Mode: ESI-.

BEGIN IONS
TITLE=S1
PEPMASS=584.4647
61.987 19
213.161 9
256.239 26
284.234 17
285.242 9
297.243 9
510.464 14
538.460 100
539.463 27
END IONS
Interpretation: Neutral losses: CH2O2 to 538.460, C2H2O3 to 510.464. CE 28.

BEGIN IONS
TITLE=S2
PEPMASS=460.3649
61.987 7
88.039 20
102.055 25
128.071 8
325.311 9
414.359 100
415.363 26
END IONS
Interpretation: Candidate ion formulas, none certain: C25H50NO6- (39% of fragment height). Neutral losses: CH2O2 to 414.359. CE 28.

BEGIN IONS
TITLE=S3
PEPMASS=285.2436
239.238 38 C16H31O- (CH2O2 lost)
240.241 6
285.243 100 precursor
END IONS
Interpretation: The ion is C17H33O3-. Class: Fatty Acyls. CE 28.

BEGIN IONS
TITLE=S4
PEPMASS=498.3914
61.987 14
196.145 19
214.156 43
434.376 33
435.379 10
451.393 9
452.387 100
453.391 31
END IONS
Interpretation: Candidate ion formulas, none certain: C27H52N3O5- (64% of fragment height). Neutral losses: CH2O2 to 452.387, CH2O2 + H2O to 434.376. CE 28.

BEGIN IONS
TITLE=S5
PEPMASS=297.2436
59.013 56 C2H3O2-
251.238 22 C17H31O- (CH2O2 lost)
252.241 4
297.243 100 precursor
END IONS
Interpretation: Ion formula probably C18H33O3-. CE 28.

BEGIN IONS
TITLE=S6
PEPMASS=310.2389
59.013 100 C2H3O2-
250.217 15 C16H28NO- (C2H4O2 lost)
266.249 18 C17H32NO- (CO2 lost)
268.228 27 C16H30NO2- (C2H2O lost)
310.239 82 precursor
END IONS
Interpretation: Ion formula probably C18H32NO3-. CE 28.

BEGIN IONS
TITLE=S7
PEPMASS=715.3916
61.987 33
71.013 14 C3H3O2-
89.023 20 C3H5O3-
101.023 19 C4H5O3-
107.049 19 C7H7O-
113.023 22 C5H5O3-
143.034 18 C6H7O4-
235.082 12 C9H15O7-
255.233 100 C16H31O2-
256.236 15
413.145 31 C19H25O10-
431.156 49 C19H27O11-
669.384 51 C35H57O12- (CH2O2 lost)
670.388 18
END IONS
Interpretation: Ion formula probably C36H59O14-. CE 28.

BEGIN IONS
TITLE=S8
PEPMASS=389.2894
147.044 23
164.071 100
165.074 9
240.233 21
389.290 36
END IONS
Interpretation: Likely Phe-C15:0, CCCCCCCCCCCCCCC(=O)NC(Cc1ccccc1)C(=O)O or a close isomer (C24H39NO3, [M-H]-). What was isolated is the M+1 isotope of that ion. CE 28.

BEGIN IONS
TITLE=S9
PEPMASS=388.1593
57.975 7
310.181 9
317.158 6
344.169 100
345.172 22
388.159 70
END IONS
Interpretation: Candidate ion formulas, none certain: C21H26NO4S- (68% of fragment height). Neutral losses: CO2 to 344.169. CE 28.

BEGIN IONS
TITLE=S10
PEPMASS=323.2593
277.253 12 C19H33O- (CH2O2 lost)
279.269 31 C19H35O- (CO2 lost)
323.259 100 precursor
END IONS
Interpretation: The ion is C20H35O3-. CE 28.

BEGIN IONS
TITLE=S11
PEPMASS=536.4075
61.988 8
224.140 15
414.338 10 C27H44NO2-
490.402 100 C27H57NO4P- (CH2O2 lost)
491.405 26
END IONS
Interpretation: Ion formula probably C28H59NO6P-. CE 28.

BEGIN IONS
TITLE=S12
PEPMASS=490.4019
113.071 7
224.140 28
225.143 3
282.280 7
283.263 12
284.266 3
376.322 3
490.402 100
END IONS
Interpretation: Ion formula probably C27H57NO4P-. This ion alone may not settle the call. CE 28.

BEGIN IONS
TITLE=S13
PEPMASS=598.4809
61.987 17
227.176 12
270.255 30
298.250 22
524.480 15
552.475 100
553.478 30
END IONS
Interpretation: Neutral losses: CH2O2 to 552.475, C2H2O3 to 524.480. CE 28.

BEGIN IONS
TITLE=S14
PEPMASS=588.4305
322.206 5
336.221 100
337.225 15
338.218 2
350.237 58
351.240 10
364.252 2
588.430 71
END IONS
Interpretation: Candidate ion formulas, none certain: C32H62NO6S- (66% of fragment height). CE 28.

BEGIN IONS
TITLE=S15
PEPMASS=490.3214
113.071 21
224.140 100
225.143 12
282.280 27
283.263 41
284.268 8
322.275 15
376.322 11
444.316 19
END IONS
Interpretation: Neutral losses: CH2O2 to 444.316. CE 28.

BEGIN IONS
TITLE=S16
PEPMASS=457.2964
61.987 8
136.052 9
137.023 9 C7H5O3-
149.060 11 C9H9O2-
164.071 8
388.285 10
413.307 100 C27H41O3- (CO2 lost)
414.310 30
457.291 26 precursor
END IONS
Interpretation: Ion formula probably C28H41O5-. CE 28.

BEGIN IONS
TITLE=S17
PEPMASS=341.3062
71.049 13 C4H7O-
75.008 7 C2H3O3-
88.039 7
93.000 7
267.232 6 C17H31O2- (C4H10O lost)
281.285 20 C19H37O- (C2H4O2 lost)
283.228 16 C17H31O3- (C4H10 lost)
297.222 23
323.295 15 C21H39O2- (H2O lost)
341.306 100 precursor
END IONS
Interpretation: Ion formula probably C21H41O3-. CE 28.

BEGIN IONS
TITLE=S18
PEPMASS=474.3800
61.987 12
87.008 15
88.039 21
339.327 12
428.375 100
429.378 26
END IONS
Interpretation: Candidate ion formulas, none certain: C26H52NO6- (44% of fragment height). Assuming C26H52NO6-: main product ions: 428.375 C25H50NO4-, 339.327 C22H43O2-, 88.039 C3H6NO2-, 87.008 C3H3O3-. Neutral losses: CH2O2 to 428.375. CE 28.

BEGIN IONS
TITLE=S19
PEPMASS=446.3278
61.987 5
107.049 9 C7H7O-
119.049 5 C8H7O-
163.039 9 C9H7O3-
180.066 86 C9H10NO3-
181.069 8
282.280 7 C18H36NO-
389.253 5
402.338 14 C26H44NO2- (CO2 lost)
403.345 4
446.328 100 precursor
END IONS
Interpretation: Likely N-Stearoyl tyrosine, CCCCCCCCCCCCCCCCCC(=O)NC(Cc1ccc(O)cc1)C(=O)O or a close isomer (C27H45NO4, [M-H]-). Class: Carboxylic acids and derivatives. CE 28.
Ranked candidates for C27H45NO4 [M-H]-: 0.80 N-Stearoyl tyrosine, CCCCCCCCCCCCCCCCCC(=O)NC(Cc1ccc(O)cc1)C(=O)O | 0.20 something else

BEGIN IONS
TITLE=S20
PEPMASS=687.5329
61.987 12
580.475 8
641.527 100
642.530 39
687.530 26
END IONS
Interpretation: Likely inorganic or metal-containing ion. CE 28.

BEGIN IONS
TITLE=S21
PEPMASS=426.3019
58.029 4 C2H4NO-
91.054 4
114.055 3
147.044 25 C9H7O2-
164.071 92 C9H10NO2-
165.074 8
278.249 4 C18H32NO-
290.250 3
341.213 3
426.302 100 precursor
END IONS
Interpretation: Tentatively the lipid FA 18:2 amide of phenylalanine (C27H41NO3, [M-H]-). CE 28.

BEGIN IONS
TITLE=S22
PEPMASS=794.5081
79.956 2
96.959 34 HO4S-
241.002 2 C6H9O8S-
462.269 2
493.260 3
792.529 12
794.512 100 precursor
END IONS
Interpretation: Ion C40H76NO12S-, likely [M-H]- of C40H77NO12S; structure open. Class: Sphingolipids. CE 28.

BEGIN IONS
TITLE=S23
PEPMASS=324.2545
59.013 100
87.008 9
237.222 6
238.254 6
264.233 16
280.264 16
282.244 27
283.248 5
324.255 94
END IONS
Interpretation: Neutral losses: C2H2O to 282.244, CO2 to 280.264, C2H4O2 to 264.233. CE 28.

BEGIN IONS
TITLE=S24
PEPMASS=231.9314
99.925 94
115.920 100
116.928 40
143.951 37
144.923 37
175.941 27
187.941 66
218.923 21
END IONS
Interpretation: Likely inorganic or metal-containing ion. CE 28.

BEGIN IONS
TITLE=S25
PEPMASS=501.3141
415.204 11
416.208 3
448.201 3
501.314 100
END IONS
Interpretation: Ion formula probably C29H45N2O3S-. CE 28.

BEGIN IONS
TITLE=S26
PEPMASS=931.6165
96.959 21 HO4S-
465.304 100 C27H45O4S-
466.308 26
467.305 4 C23H47O7S-
END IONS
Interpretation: Ion formula probably C54H91O8S2-. CE 28.

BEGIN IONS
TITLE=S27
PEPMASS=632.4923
80.964 1
347.226 2 C18H35O4S-
364.253 32 C18H38NO4S-
365.256 6
366.252 1
406.263 9 C20H40NO5S-
407.266 2
632.493 100 precursor
END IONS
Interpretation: Ion C35H70NO6S-, likely [M-H]- of C35H71NO6S; structure open. Class: Fatty Acyls. CE 28.
Ranked candidates for C35H71NO6S [M-H]-: 0.19 CC(C)CCCCCCCCCCCCC(O)C(CS(=O)(=O)O)NC(=O)CC(O)CCCCCCCCCCCC(C)C (in silico) | 0.81 something else

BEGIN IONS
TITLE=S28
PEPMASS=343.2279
299.238 100 C21H31O- (CO2 lost)
300.241 22
343.228 83 precursor
END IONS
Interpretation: Ion C22H31O3-, likely [M-H]- of C22H32O3; structure open. CE 28.
Ranked candidates for C22H32O3 [M-H]-: 0.30 anacardic acid diene, CCCC=CCC=CCCCCCCCc1cccc(O)c1C(=O)O | 0.70 something else

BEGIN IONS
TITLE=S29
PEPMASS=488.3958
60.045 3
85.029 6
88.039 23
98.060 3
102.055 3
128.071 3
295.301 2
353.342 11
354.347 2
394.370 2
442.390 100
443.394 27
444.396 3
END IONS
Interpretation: Candidate ion formulas, none certain: C27H54NO6- (36% of fragment height). Assuming C27H54NO6-: fragment formulas: 442.390 C26H52NO4-, 353.342 C23H45O2-, 88.039 C3H6NO2-, 85.029 C4H5O2-. Neutral losses: CH2O2 to 442.390. CE 28.
